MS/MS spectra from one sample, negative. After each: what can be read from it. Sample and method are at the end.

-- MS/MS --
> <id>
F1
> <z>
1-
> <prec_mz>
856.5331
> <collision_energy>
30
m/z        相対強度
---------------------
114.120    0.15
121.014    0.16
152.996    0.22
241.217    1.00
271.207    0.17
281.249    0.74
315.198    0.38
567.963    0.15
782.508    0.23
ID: Likely formula C44H78NO10P ([M+HCOO]-, ion C45H79NO12P-). Estimated probability 0.72. RT 4.8 min.
Peak assignments: 121.014 C3H5O5-; 152.996 C3H6O5P-; 241.217 C15H29O2-; 271.207 C19H27O-; 281.249 C18H33O2-; 315.198 C23H25N-•; 782.508 C43H75O10P-•

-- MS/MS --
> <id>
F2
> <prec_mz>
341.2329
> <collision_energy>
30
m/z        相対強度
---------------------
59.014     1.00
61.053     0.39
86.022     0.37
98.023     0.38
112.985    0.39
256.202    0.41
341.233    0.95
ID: Best ion formula, uncertain: C19H33O5-. The spectrum may be mixed. RT 4.8 min.

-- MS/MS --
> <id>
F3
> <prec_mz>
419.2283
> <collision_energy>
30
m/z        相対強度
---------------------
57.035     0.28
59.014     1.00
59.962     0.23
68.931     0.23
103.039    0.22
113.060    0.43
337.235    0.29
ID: Best ion formula, uncertain: C20H35O9-. Estimated probability 0.81. The spectrum may be mixed. RT 4.8 min.
Peak assignments: 57.035 C3H5O-; 59.014 C2H3O2-; 113.060 C6H9O2-

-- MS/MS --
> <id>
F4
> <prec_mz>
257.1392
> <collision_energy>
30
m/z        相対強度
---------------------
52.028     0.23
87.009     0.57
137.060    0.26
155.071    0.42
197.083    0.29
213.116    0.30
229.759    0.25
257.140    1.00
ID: Ion formula C13H21O5-; adduct and structure open. A better scan would help confirm this. Estimated probability 0.95. The spectrum may be mixed. RT 4.8 min.
Peak assignments: 87.009 C3H3O3-; 137.060 C8H9O2-; 155.071 C8H11O3-; 257.140 C13H21O5- precursor

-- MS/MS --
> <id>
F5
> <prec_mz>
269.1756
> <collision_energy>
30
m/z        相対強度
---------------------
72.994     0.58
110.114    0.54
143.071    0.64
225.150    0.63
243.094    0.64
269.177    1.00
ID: Best ion formula, uncertain: C15H25O4-. Estimated probability 0.87. The spectrum may be mixed. RT 4.8 min.
Peak assignments: 72.994 C2HO3-; 143.071 C7H11O3-; 225.150 C13H21O3- loss of C2H4O; 269.177 C15H25O4- precursor

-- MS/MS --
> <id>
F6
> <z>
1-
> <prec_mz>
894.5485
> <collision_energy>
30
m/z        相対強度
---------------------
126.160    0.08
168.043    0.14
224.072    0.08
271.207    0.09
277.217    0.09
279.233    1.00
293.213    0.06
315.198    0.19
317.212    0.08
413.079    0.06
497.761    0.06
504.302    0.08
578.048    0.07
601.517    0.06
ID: Likely formula C46H78NO10P ([M+CH3COO]-, ion C48H81NO12P-). Estimated probability 0.74. RT 4.8 min.
Peak assignments: 168.043 C4H11NO4P-; 224.072 C14H10NO2-; 271.207 C19H27O-; 277.217 C18H29O2-; 279.233 C18H31O2-; 315.198 C23H25N-•; 317.212 C20H29O3-; 413.079 C21H18O7P-

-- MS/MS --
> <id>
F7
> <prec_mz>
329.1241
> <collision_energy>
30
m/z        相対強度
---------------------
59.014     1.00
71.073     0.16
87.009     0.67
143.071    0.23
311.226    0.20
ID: Best ion formula, uncertain: C15H21O8-. A better scan would help confirm this. Estimated probability 0.89. The spectrum may be mixed. RT 4.8 min.
Peak assignments: 59.014 C2H3O2-; 87.009 C3H3O3-; 143.071 C7H11O3-

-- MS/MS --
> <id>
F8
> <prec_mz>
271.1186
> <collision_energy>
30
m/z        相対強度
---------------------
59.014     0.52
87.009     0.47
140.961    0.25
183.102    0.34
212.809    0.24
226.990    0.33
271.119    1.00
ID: Best ion formula, uncertain: C13H19O6-. Estimated probability 0.65. RT 4.7 min.
Peak assignments: 59.014 C2H3O2-; 87.009 C3H3O3-; 183.102 C10H15O3- loss of C3H4O3; 271.119 C13H19O6- precursor

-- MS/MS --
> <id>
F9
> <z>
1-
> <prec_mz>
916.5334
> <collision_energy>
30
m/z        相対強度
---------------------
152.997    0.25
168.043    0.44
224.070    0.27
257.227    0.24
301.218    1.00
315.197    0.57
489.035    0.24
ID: Best ion formula, uncertain: C48H80NNaO12P-. This ion alone may not settle the call. Estimated probability 0.53. RT 4.8 min.
Peak assignments: 257.227 C19H29-; 301.218 C20H29O2-; 315.197 C20H27O3-

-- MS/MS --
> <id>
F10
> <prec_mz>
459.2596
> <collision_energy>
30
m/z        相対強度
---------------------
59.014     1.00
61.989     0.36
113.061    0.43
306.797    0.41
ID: Best ion formula, uncertain: C23H39O9-. Estimated probability 0.64. The spectrum may be mixed. RT 4.7 min.
Peak assignments: 59.014 C2H3O2-; 113.061 C6H9O2-

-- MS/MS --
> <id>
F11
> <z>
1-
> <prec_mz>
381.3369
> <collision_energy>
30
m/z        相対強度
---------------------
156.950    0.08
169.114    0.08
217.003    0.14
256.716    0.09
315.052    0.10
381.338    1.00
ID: Best ion formula, uncertain: C24H45O3-. A better scan would help confirm this. RT 4.8 min.

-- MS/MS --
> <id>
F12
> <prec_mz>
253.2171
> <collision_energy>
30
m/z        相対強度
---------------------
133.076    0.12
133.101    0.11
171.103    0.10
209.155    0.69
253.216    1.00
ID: Likely formula C16H30O2 ([M-H]-, ion C16H29O2-). Estimated probability 0.77. The spectrum may be mixed. RT 4.8 min.
Peak assignments: 209.155 C13H21O2- loss of C3H8; 253.216 C16H29O2- precursor

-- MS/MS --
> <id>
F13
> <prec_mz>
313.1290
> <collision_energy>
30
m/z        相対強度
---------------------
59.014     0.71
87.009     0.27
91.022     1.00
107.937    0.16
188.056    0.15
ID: Best ion formula, uncertain: C15H21O7-. This ion alone may not settle the call. The spectrum may be mixed. RT 4.8 min.

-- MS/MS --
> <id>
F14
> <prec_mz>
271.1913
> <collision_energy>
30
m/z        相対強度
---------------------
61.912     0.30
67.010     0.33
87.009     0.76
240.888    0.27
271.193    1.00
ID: Best ion formula, uncertain: C15H27O4-. The spectrum may be mixed. RT 4.8 min.

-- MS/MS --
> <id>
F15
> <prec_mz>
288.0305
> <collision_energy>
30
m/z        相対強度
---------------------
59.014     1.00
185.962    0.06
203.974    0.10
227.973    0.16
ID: Formula candidates: C11H12Cl2N3O2-, score 0.24. The spectrum may be mixed. RT 4.8 min.

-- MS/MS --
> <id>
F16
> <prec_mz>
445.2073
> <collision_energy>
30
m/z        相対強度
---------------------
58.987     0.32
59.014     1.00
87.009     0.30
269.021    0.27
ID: Best ion formula, uncertain: C21H33O10-. A better scan would help confirm this. Estimated probability 0.83. The spectrum may be mixed. RT 4.8 min.
Peak assignments: 59.014 C2H3O2-; 87.009 C3H3O3-

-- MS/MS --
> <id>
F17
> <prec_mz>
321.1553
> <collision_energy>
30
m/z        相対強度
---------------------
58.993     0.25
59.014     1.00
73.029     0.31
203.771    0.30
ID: Best ion formula, uncertain: C14H25O8-. Estimated probability 0.88. RT 4.8 min.
Peak assignments: 59.014 C2H3O2-; 73.029 C3H5O2-

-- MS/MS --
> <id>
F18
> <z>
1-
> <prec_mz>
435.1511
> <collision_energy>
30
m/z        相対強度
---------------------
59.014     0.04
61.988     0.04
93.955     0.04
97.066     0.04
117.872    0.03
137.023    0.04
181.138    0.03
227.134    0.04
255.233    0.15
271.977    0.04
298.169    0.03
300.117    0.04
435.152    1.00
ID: Not annotated. The spectrum may be mixed. RT 4.8 min.

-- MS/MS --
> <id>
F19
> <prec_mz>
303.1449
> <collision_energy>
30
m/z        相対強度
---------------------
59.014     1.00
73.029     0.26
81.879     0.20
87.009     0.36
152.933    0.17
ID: Best ion formula, uncertain: C14H23O7-. Estimated probability 0.54. The spectrum may be mixed. RT 4.8 min.
Peak assignments: 59.014 C2H3O2-; 73.029 C3H5O2-; 87.009 C3H3O3-

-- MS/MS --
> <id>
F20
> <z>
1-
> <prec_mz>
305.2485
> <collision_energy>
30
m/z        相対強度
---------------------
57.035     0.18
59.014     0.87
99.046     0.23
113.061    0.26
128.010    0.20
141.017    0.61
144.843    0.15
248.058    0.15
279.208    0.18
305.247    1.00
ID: Likely formula C20H34O2 ([M-H]-, ion C20H33O2-). Estimated probability 0.82. The spectrum may be mixed. RT 4.8 min.
Peak assignments: 57.035 C3H5O-; 59.014 C2H3O2-; 99.046 C5H7O2-; 113.061 C6H9O2-; 305.247 C20H33O2- precursor

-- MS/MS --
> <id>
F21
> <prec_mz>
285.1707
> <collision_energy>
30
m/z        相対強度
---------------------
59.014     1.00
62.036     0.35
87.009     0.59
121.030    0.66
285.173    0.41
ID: Best ion formula, uncertain: C15H25O5-. Estimated probability 0.64. The spectrum may be mixed. RT 4.7 min.
Peak assignments: 59.014 C2H3O2-; 87.009 C3H3O3-; 121.030 C7H5O2-; 285.173 C15H25O5- precursor

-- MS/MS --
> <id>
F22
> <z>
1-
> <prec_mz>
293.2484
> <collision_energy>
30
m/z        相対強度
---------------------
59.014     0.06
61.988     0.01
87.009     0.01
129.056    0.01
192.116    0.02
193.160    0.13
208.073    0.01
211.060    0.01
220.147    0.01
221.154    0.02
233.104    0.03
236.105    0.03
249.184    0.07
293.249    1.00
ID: Best ion formula, uncertain: C19H33O2-. Estimated probability 0.57. RT 4.8 min.
Peak assignments: 59.014 C2H3O2-; 193.160 C13H21O-; 221.154 C14H21O2- loss of C5H12; 293.249 C19H33O2- precursor

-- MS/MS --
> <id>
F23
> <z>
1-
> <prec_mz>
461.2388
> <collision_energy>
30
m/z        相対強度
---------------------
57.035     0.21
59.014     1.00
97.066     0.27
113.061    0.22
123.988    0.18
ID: Best ion formula, uncertain: C22H37O10-. Estimated probability 0.57. The spectrum may be mixed. RT 4.8 min.
Peak assignments: 57.035 C3H5O-; 59.014 C2H3O2-; 97.066 C6H9O-; 113.061 C6H9O2-

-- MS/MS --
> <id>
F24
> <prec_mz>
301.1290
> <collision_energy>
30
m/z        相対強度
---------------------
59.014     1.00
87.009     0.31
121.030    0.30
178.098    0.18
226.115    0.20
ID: Best ion formula, uncertain: C14H21O7-. Estimated probability 0.90. The spectrum may be mixed. RT 4.8 min.
Peak assignments: 59.014 C2H3O2-; 87.009 C3H3O3-; 121.030 C7H5O2-

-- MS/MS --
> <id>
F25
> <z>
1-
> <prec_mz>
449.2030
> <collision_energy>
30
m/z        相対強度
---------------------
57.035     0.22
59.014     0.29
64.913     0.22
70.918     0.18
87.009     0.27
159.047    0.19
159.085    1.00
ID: Unknown. RT 4.8 min.

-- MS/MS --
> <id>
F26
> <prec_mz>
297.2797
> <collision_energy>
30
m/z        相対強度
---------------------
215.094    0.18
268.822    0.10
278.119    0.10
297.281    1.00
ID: Best ion formula, uncertain: C19H37O2-. The spectrum may be mixed. RT 4.8 min.

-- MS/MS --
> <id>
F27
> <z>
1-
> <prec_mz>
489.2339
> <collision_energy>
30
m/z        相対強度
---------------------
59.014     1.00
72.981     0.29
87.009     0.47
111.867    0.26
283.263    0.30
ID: Best ion formula, uncertain: C23H37O11-. This ion alone may not settle the call. Estimated probability 0.82. The spectrum may be mixed. RT 4.8 min.
Peak assignments: 59.014 C2H3O2-; 87.009 C3H3O3-

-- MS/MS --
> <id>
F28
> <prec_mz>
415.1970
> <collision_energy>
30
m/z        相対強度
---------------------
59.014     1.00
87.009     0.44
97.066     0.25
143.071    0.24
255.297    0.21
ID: Best ion formula, uncertain: C20H31O9-. Estimated probability 0.85. The spectrum may be mixed. RT 4.8 min.
Peak assignments: 59.014 C2H3O2-; 87.009 C3H3O3-; 97.066 C6H9O-; 143.071 C7H11O3-

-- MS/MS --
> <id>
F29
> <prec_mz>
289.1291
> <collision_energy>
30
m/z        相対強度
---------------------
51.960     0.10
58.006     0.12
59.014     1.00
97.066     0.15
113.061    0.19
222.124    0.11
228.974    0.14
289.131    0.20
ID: Best ion formula, uncertain: C13H21O7-. Estimated probability 0.80. RT 4.8 min.
Peak assignments: 59.014 C2H3O2-; 97.066 C6H9O-; 113.061 C6H9O2-; 289.131 C13H21O7- precursor

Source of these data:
MS platform: Thermo Orbitrap ID-X Tribrid
Run type: pooled QC
Method: negative mode lipidomics, C18
This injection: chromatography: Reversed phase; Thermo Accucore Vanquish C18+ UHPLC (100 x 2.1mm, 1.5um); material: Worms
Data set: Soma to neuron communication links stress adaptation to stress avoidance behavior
